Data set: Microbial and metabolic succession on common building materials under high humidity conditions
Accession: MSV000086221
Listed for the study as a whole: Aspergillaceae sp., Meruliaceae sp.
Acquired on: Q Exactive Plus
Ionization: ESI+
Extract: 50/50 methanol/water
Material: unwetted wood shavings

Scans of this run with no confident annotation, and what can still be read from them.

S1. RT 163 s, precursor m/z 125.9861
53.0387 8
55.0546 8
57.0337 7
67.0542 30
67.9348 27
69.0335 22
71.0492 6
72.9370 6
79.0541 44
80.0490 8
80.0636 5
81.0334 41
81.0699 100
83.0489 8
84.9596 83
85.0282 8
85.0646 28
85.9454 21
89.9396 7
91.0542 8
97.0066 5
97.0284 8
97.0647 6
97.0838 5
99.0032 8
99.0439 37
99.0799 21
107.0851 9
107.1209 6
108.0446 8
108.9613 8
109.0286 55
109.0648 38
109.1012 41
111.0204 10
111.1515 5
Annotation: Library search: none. No confident formula.

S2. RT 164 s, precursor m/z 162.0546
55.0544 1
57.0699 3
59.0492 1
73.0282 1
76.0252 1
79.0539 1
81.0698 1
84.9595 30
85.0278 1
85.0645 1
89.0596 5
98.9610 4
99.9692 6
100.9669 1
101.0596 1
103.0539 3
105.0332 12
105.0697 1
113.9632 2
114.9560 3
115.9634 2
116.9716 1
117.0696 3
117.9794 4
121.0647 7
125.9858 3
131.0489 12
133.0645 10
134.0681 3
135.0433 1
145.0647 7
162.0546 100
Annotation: Ion formula probably C9H8NO2+. The call may need more than this one scan.

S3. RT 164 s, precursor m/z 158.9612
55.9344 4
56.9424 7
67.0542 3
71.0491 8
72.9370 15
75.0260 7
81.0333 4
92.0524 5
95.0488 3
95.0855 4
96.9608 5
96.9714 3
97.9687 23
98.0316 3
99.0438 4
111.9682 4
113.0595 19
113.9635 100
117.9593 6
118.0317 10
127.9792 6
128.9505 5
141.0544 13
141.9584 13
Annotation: Likely inorganic or metal-containing ion.

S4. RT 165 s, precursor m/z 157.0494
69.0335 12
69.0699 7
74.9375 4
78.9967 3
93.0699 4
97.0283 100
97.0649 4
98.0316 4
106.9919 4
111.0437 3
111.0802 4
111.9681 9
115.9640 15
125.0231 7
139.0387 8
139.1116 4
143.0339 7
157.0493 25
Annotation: Likely formula C7H8O4 ([M+H]+, ion C7H9O4+).
Fragment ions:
- 69.0335 = C4H5O+ loss of C3H4O3
- 69.0699 = C5H9+ loss of C2O4
- 97.0283 = C5H5O2+ loss of C2H4O2
- 125.0231 = C6H5O3+ loss of CH4O
- 139.0387 = C7H7O3+ loss of H2O
- 143.0339 = C6H7O4+ loss of CH2
- 157.0493 = C7H9O4+ precursor

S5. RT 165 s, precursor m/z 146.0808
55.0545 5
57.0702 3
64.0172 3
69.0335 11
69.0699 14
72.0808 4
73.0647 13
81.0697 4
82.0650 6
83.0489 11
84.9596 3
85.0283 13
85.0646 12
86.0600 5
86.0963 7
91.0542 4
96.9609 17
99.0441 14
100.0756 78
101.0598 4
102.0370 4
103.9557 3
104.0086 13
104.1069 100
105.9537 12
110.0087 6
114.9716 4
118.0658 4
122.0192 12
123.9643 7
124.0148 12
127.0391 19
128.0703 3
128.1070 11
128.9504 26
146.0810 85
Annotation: Likely formula C6H11NO3 ([M+H]+, ion C6H12NO3+).

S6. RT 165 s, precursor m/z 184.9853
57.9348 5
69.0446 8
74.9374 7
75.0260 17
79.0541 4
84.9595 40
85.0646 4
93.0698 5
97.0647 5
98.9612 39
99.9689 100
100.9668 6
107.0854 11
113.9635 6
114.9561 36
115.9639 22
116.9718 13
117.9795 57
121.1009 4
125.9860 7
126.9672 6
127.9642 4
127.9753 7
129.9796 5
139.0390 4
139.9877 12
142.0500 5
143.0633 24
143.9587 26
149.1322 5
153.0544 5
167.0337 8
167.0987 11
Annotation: Likely inorganic or metal-containing ion.

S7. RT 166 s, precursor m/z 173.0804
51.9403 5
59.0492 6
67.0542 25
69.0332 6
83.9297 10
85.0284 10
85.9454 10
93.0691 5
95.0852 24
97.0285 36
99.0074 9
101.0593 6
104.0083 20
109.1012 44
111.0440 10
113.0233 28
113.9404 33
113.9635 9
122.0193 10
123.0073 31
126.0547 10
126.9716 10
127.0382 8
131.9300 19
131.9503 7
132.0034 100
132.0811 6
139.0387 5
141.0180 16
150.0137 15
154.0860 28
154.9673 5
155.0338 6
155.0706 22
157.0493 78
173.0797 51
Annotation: Ion formula probably C8H13O4+. A better scan would help confirm this.

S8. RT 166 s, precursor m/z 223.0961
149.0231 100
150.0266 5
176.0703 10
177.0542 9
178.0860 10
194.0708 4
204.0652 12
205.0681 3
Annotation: [M+H]+ of C12H14O4, probably Diethyl phthalate, CCOC(=O)c1ccccc1C(=O)OCC. A better scan would help confirm this.
Fragment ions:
- 149.0231 = C8H5O3+ loss of C4H10O
- 177.0542 = C10H9O3+ loss of C2H6O
Possible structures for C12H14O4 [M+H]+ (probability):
- Diethyl phthalate, CCOC(=O)c1ccccc1C(=O)OCC 0.89
- something else 0.11

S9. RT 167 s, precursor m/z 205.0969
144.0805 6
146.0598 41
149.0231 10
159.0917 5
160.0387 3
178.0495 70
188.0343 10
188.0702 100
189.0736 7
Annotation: [M+H]+ of C11H12N2O2, probably Tryptophan, NC(Cc1c[nH]c2ccccc12)C(=O)O. Likely class: Indoles and derivatives.
Fragment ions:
- 144.0805 = C10H10N+ loss of CH3NO2
- 146.0598 = C9H8NO+ loss of C2H5NO
- 159.0917 = C10H11N2+ tryptophan immonium
- 188.0702 = C11H10NO2+ loss of NH3
Possible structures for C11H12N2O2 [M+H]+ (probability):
- Tryptophan, NC(Cc1c[nH]c2ccccc12)C(=O)O 0.86
- something else 0.14

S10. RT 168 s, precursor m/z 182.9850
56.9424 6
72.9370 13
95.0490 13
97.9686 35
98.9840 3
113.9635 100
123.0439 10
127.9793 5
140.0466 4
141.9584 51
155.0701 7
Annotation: Likely inorganic or metal-containing ion.

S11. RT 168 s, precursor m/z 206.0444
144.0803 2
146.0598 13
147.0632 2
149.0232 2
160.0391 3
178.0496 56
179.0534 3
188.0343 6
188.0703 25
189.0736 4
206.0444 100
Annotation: [M+H]+ of C10H7NO4, probably xanthurenic acid, O=C(O)c1cc(O)c2cccc(O)c2n1.
Fragment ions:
- 160.0391 = C9H6NO2+ loss of CH2O2
- 178.0496 = C9H8NO3+ loss of CO
- 188.0343 = C10H6NO3+ loss of H2O
- 206.0444 = C10H8NO4+ precursor
Possible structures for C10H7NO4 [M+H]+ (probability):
- xanthurenic acid, O=C(O)c1cc(O)c2cccc(O)c2n1 0.75
- something else 0.25

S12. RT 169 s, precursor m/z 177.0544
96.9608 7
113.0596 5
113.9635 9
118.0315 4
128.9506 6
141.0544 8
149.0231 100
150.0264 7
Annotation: [M+H-H2O]+ of C10H10O4; probably Monoethyl phthalate, CCOC(=O)c1ccccc1C(=O)O or a near isomer.
Fragment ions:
- 149.0231 = C8H5O3+ loss of C2H4
Possible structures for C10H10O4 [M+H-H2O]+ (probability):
- Monoethyl phthalate, CCOC(=O)c1ccccc1C(=O)O 0.50
- something else 0.50

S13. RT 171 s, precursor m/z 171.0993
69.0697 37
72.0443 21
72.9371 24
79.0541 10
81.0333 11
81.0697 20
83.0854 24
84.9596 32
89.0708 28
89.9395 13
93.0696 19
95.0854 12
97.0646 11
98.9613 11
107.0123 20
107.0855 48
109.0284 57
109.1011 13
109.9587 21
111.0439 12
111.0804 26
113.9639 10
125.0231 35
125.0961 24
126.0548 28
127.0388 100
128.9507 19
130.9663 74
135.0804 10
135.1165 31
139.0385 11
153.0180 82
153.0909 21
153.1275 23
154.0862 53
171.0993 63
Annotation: Ion formula C7H16NaO3+; adduct and structure open. Another ion of the same compound would help confirm this. Much of the strong signal is not assigned to this ion.

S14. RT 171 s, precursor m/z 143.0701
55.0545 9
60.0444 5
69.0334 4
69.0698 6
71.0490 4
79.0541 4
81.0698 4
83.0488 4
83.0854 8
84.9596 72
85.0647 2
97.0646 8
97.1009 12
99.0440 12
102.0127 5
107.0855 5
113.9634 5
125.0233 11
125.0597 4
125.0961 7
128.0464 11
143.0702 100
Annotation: Likely formula C7H10O3 ([M+H]+, ion C7H11O3+).

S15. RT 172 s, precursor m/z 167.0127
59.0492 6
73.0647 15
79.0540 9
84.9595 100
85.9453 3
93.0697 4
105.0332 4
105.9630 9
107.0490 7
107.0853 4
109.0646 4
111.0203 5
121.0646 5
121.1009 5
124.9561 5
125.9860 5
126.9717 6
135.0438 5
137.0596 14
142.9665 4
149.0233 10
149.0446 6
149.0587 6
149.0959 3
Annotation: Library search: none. No confident formula.
